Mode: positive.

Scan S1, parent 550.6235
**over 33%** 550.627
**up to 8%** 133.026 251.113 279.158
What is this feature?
Likely inorganic or metal-containing ion. This scan alone may not settle the call. Eluted at 7.8 min.

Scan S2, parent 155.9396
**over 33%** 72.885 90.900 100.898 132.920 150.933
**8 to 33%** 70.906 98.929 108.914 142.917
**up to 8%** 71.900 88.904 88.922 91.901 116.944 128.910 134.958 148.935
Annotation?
Likely inorganic or metal-containing ion. Eluted at 9.8 min.

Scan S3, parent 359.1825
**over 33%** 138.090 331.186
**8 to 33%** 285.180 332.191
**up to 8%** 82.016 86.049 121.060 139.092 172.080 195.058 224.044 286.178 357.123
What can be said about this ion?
Precursor loses CO to 331.186, C2H2O3 to 285.180. Eluted at 4.3 min.

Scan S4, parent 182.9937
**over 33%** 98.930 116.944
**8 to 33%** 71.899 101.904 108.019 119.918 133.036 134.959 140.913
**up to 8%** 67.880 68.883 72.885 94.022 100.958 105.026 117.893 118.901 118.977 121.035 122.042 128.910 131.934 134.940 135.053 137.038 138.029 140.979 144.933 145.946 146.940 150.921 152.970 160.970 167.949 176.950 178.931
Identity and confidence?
Likely inorganic or metal-containing ion. Eluted at 9.9 min.

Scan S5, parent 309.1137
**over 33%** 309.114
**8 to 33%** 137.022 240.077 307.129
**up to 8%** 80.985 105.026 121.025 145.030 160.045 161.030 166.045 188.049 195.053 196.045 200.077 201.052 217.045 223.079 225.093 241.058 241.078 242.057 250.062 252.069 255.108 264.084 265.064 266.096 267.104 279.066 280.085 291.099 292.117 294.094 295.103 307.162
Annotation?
Best ion formula, uncertain: C19H17O4+. This scan alone may not settle the call. Eluted at 4.1 min.

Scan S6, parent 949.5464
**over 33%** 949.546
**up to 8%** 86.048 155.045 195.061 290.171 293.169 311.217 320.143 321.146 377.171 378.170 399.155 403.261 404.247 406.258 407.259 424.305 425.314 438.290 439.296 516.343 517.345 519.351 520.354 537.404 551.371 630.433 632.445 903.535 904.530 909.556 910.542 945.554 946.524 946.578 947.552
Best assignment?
Precursor loses CH2O2 to 903.535. Low-mass fragments fit 155.045 C6H7N2O3+. Eluted at 4.7 min.

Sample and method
Organism or sample type: Pseudomonas fluorescens
Instrument: impact HD
Preparation in this study: Extraction with 50% methanol-water; UPLC with Kinetex 1.7 um C18 column (50x2.1 mm); Bruker Maxis Impact Q-TOF, ESI positive mode, MS/MS.
Extract: 50% methanol in water
Material: ground coffee culture extract
Time: day 1
Dataset: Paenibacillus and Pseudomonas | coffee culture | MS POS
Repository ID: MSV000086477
